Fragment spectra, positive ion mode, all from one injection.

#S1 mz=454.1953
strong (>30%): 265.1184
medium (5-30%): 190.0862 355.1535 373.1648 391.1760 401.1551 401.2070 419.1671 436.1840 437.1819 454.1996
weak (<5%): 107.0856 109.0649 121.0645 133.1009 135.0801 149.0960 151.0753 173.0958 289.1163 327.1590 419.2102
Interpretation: Ranked ion formulas (unconfirmed): C22H29N3NaO6+ (84% of fragment height). Elutes at 6.0 min.

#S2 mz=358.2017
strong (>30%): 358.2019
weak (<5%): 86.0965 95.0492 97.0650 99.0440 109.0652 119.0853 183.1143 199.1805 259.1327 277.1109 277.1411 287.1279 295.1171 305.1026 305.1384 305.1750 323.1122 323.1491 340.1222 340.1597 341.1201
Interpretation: Tentative composition C21H28NO4+. This spectrum alone may not be enough to confirm it. Elutes at 4.7 min.
Peak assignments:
  95.0492 C6H7O+
  97.0650 C6H9O+
  99.0440 C5H7O2+
  109.0652 C7H9O+
  119.0853 C9H11+
  259.1327 C16H19O3+
  287.1279 C17H19O4+
  305.1750 C18H25O4+
  358.2019 C21H28NO4+ (precursor)

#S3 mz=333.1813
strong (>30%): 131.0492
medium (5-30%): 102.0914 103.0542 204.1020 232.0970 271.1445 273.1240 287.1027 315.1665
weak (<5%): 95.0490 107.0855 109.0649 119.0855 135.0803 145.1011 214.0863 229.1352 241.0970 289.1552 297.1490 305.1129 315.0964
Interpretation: C18H25N2O4+; most likely C18H24N2O4 as [M+H]+. No structure assigned. Elutes at 5.9 min.
Peak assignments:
  102.0914 C5H12NO+
  103.0542 C8H7+
  131.0492 C9H7O+
  204.1020 C12H14NO2+
  232.0970 C13H14NO3+
  271.1445 C16H19N2O2+
  273.1240 C15H17N2O3+

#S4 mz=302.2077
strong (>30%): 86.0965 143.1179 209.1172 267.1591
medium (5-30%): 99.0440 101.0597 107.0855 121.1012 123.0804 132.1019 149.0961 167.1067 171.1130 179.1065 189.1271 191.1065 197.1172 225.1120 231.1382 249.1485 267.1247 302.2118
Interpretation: C14H28N3O4+; most likely C14H27N3O4 as [M+H]+. No structure assigned. Elutes at 5.3 min.
Peak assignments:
  86.0965 C5H12N+
  99.0440 C5H7O2+
  101.0597 C5H9O2+
  107.0855 C8H11+
  123.0804 C8H11O+
  132.1019 C6H14NO2+
  143.1179 C7H15N2O+
  149.0961 C10H13O+
  167.1067 C10H15O2+
  171.1130 C8H15N2O2+
  179.1065 C11H15O2+
  189.1271 C13H17O+
  191.1065 C12H15O2+
  197.1172 C11H17O3+
  209.1172 C12H17O3+

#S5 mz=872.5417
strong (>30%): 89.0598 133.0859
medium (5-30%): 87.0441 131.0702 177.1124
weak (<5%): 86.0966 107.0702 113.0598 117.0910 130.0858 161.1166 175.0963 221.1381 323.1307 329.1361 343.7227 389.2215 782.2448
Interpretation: Likely OCCOCCOCCOCCOCCOCCOCCOCCOCCOCCOCCOCCOCCOCCOCCOCCOCCOCCOCCO (C38H78O20, [M+NH4]+). Class: Organooxygen compounds. Elutes at 5.3 min.
Candidates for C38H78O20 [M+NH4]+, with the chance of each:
  OCCOCCOCCOCCOCCOCCOCCOCCOCCOCCOCCOCCOCCOCCOCCOCCOCCOCCOCCO: 73%
  something else: 27%
Peak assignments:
  87.0441 C4H7O2+
  89.0598 C4H9O2+ from *CCOCCO
  131.0702 C6H11O3+
  133.0859 C6H13O3+ from *CCOCCOCCO
  177.1124 C8H17O4+ from *CCOCCOCCOCCO

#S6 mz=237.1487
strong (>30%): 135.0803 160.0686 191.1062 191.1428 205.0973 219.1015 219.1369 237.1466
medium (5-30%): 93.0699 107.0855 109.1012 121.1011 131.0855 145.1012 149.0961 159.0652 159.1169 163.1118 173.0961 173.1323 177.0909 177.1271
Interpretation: Mass differences fit H2O to 219.1369, CH2O2 to 191.1428, C2H6O to 191.1062, CH2O2 + H2O to 173.1323. Low-mass fragments fit 173.1323 C13H17+, 163.1118 C11H15O+, 159.1169 C12H15+, 149.0961 C10H13O+, 145.1012 C11H13+, 135.0803 C9H11O+, 131.0855 C10H11+, 109.1012 C8H13+, 107.0855 C8H11+, 93.0699 C7H9+. Elutes at 5.0 min.

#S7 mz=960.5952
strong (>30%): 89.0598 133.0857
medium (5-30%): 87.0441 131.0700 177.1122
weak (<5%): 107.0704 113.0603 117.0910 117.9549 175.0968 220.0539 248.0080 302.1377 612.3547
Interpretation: Likely OCCOCCOCCOCCOCCOCCOCCOCCOCCOCCOCCOCCOCCOCCOCCOCCOCCOCCOCCOCCOCCO (C42H86O22, [M+NH4]+). Class: Organooxygen compounds. Elutes at 5.5 min.
Candidates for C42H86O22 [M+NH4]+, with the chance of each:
  OCCOCCOCCOCCOCCOCCOCCOCCOCCOCCOCCOCCOCCOCCOCCOCCOCCOCCOCCOCCOCCO: 77%
  something else: 23%
Peak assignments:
  87.0441 C4H7O2+
  89.0598 C4H9O2+ from *CCOCCO
  131.0700 C6H11O3+
  133.0857 C6H13O3+ from *CCOCCOCCO
  177.1122 C8H17O4+ from *CCOCCOCCOCCO

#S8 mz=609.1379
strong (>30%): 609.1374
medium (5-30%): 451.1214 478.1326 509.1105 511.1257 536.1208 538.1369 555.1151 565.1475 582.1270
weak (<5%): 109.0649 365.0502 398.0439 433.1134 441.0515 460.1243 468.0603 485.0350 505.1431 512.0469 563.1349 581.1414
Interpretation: Mass differences fit HCN to 582.1270, CO to 581.1414, CO2 to 565.1475. Low-mass fragments fit 109.0649 C7H9O+. Elutes at 6.0 min.

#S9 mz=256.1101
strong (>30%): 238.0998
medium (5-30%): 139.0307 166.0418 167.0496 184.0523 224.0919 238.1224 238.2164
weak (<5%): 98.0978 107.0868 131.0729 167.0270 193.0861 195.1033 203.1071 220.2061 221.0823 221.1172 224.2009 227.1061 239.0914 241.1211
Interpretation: Tentatively Radafaxine, CC1NC(C)(C)COC1(O)c1cccc(Cl)c1 (C13H18ClNO2, [M+H]+). Elutes at 4.7 min.
Candidates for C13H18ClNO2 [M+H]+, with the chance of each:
  Radafaxine, CC1NC(C)(C)COC1(O)c1cccc(Cl)c1: 53%
  hydroxybupropion, CC(NC(C)(C)CO)C(=O)c1cccc(Cl)c1: 28%
  something else: 19%
Peak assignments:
  139.0307 C8H8Cl+
  166.0418 C9H9ClN+
  184.0523 C9H11ClNO+
  238.0998 C13H17ClNO+

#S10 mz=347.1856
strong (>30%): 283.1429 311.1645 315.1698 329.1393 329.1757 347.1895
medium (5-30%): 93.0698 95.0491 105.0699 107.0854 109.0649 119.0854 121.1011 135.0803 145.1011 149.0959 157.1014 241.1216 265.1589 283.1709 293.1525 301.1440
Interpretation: Mass differences fit H2O to 329.1757, 2 H2O to 311.1645, C2H6O to 301.1440, 3 H2O to 293.1525. Low-mass fragments fit 157.1014 C12H13+, 149.0959 C10H13O+, 145.1011 C11H13+, 135.0803 C9H11O+, 119.0854 C9H11+, 109.0649 C7H9O+, 107.0854 C8H11+, 105.0699 C8H9+, 95.0491 C6H7O+, 93.0698 C7H9+. Elutes at 6.0 min.

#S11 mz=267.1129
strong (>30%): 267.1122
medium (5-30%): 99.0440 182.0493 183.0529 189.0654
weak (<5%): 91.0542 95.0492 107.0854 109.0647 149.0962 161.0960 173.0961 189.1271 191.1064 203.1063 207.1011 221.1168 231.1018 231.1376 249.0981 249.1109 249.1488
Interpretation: Likely calcium adduct ion: CaC10H19N4O2+. Elutes at 4.8 min.

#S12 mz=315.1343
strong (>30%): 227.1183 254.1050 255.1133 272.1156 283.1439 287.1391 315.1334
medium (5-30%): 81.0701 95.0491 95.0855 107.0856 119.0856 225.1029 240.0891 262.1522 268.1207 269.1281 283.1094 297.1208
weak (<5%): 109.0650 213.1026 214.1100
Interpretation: [M+H]+ of C17H18N2O4; a weak lead is DMCM, CCc1c(C(=O)OC)ncc2[nH]c3cc(OC)c(OC)cc3c12 or something close to it. Elutes at 6.0 min.
Candidates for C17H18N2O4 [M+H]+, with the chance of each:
  DMCM, CCc1c(C(=O)OC)ncc2[nH]c3cc(OC)c(OC)cc3c12: 31%
  something else: 69%
Peak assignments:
  81.0701 C6H9+
  95.0491 C6H7O+
  95.0855 C7H11+
  107.0856 C8H11+
  109.0650 C7H9O+
  119.0856 C9H11+
  213.1026 C13H13N2O+
  225.1029 C14H13N2O+
  227.1183 C14H15N2O+
  240.0891 C14H12N2O2+•
  254.1050 C15H14N2O2+•
  255.1133 C15H15N2O2+
  268.1207 C16H16N2O2+•
  269.1281 C16H17N2O2+
  272.1156 C15H16N2O3+•
  287.1391 C16H19N2O3+
  315.1334 C17H19N2O4+ (precursor)

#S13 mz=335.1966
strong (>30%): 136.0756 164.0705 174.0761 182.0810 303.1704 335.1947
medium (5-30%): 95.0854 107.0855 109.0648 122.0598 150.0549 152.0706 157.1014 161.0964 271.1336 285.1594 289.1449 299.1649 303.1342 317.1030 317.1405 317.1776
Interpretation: Tentative composition C18H27N2O4+. This ion alone may not settle the call. Elutes at 5.3 min.
Peak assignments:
  95.0854 C7H11+
  107.0855 C8H11+
  109.0648 C7H9O+
  122.0598 C7H8NO+
  136.0756 C8H10NO+
  150.0549 C8H8NO2+
  152.0706 C8H10NO2+
  157.1014 C12H13+
  161.0964 C11H13O+
  164.0705 C9H10NO2+
  174.0761 C7H12NO4+
  182.0810 C9H12NO3+
  271.1336 C17H19O3+
  285.1594 C17H21N2O2+
  303.1704 C17H23N2O3+
  335.1947 C18H27N2O4+ (precursor)

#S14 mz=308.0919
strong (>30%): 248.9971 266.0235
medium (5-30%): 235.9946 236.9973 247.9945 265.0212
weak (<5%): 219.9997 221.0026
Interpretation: Composition C18H14NO4+; not identified further. This scan alone may not settle the call. Some main peaks are unassigned, so the spectrum may be mixed. Elutes at 5.4 min.

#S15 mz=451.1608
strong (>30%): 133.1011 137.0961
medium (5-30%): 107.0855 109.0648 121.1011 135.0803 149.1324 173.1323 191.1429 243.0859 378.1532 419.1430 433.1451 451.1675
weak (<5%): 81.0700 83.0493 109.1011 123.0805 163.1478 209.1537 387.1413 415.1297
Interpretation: Ranked ion formulas (unconfirmed): C22H27O10+ (87% of fragment height); C23H23N4O6+ (90% of fragment height). Top candidate: [M+H]+ of C22H26O10. Under C22H27O10+: fragments: 243.0859 C11H15O6+, 191.1429 C13H19O+, 173.1323 C13H17+, 149.1324 C11H17+, 137.0961 C9H13O+, 135.0803 C9H11O+, 133.1011 C10H13+, 109.0648 C7H9O+, 107.0855 C8H11+. Elutes at 4.6 min.

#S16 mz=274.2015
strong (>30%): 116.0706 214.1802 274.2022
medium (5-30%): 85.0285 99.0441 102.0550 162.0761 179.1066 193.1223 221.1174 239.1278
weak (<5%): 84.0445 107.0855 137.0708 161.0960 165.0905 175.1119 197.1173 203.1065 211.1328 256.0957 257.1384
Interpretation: C14H28NO4+; most likely C14H27NO4 as [M+H]+. No structure assigned. Class: Carboxylic acids and derivatives. Elutes at 5.4 min.
Candidates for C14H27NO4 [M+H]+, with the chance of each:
  CCCCCC(CC)NC(C(=O)O)C(C)OC(C)=O: 12%
  something else: 88%
Peak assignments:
  84.0445 C4H6NO+
  85.0285 C4H5O2+
  99.0441 C5H7O2+
  102.0550 C4H8NO2+
  116.0706 C5H10NO2+
  162.0761 C6H12NO4+
  179.1066 C11H15O2+
  193.1223 C12H17O2+
  214.1802 C12H24NO2+
  274.2022 C14H28NO4+ (precursor)

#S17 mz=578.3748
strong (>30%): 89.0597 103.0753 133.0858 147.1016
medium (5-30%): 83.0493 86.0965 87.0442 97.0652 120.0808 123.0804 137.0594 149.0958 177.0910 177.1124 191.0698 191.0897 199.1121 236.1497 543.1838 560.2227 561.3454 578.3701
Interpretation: Tentatively COCCOCCOCCOCCOCCOCCOCCOCCOCCOCCOCCOCCO (C25H52O13, [M+NH4]+). Class: Organooxygen compounds. Elutes at 5.0 min.
Candidates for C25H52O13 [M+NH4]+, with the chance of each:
  COCCOCCOCCOCCOCCOCCOCCOCCOCCOCCOCCOCCO: 65%
  something else: 35%
Peak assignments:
  83.0493 C5H7O+
  87.0442 C4H7O2+
  89.0597 C4H9O2+
  97.0652 C6H9O+
  103.0753 C5H11O2+
  123.0804 C8H11O+
  133.0858 C6H13O3+
  137.0594 C8H9O2+
  147.1016 C7H15O3+
  149.0958 C10H13O+
  177.0910 C11H13O2+
  177.1124 C8H17O4+
  191.0698 C11H11O3+
  199.1121 C14H15O+
  236.1497 C10H22NO5+
  578.3701 C25H56NO13+ (precursor)

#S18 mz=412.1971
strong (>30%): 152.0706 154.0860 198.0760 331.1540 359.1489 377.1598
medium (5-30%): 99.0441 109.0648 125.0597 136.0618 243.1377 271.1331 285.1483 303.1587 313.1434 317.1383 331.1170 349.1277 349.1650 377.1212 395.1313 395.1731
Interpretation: Tentative composition C20H30NO8+. Elutes at 5.4 min.
Peak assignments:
  99.0441 C5H7O2+
  109.0648 C7H9O+
  125.0597 C7H9O2+
  152.0706 C8H10NO2+
  154.0860 C8H12NO2+
  198.0760 C9H12NO4+
  243.1377 C16H19O2+
  271.1331 C17H19O3+
  285.1483 C18H21O3+
  303.1587 C18H23O4+
  313.1434 C19H21O4+
  317.1383 C18H21O5+
  331.1170 C18H19O6+
  331.1540 C19H23O5+
  349.1277 C18H21O7+
  349.1650 C19H25O6+
  359.1489 C20H23O6+
  377.1598 C20H25O7+

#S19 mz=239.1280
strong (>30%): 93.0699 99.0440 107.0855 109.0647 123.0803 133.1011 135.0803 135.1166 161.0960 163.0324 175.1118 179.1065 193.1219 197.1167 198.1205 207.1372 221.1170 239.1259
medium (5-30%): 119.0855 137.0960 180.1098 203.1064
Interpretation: Mass differences fit H2O to 221.1170, C2H4O2 to 179.1065, CH2O2 + H2O to 175.1118, C6H10O4 to 93.0699. Low-mass fragments fit 137.0960 C9H13O+, 135.1166 C10H15+, 135.0803 C9H11O+, 133.1011 C10H13+, 123.0803 C8H11O+, 119.0855 C9H11+, 109.0647 C7H9O+, 107.0855 C8H11+, 99.0440 C5H7O2+, 93.0699 C7H9+. Elutes at 5.0 min.

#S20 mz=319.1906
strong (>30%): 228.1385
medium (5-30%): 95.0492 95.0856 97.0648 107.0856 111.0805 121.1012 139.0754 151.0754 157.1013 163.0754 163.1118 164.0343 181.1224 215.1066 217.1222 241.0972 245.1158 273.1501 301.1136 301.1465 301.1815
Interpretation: Tentative composition C19H27O4+. This scan alone may not settle the call. Elutes at 5.8 min.

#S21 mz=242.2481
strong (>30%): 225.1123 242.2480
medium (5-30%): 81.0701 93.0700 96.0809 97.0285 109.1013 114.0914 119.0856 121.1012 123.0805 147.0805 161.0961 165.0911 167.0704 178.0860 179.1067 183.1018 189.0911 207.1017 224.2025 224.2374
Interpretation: Composition C15H32NO+; not identified further. This scan alone may not settle the call. Some main peaks are unassigned, so the spectrum may be mixed. Elutes at 5.7 min.

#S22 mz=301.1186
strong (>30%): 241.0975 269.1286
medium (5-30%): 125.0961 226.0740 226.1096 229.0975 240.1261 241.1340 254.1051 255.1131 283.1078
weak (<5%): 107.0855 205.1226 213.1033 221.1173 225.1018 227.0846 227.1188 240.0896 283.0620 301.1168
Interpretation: Composition C16H17N2O4+; not identified further. Elutes at 5.9 min.

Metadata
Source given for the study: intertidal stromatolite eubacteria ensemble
Instrument: Q Exactive
Sample: setting: stromatolite barrage pool; site: S10; material: pool water (dissolved organic matter); method: C18 reverse phase, positive ESI, Q Exactive
Data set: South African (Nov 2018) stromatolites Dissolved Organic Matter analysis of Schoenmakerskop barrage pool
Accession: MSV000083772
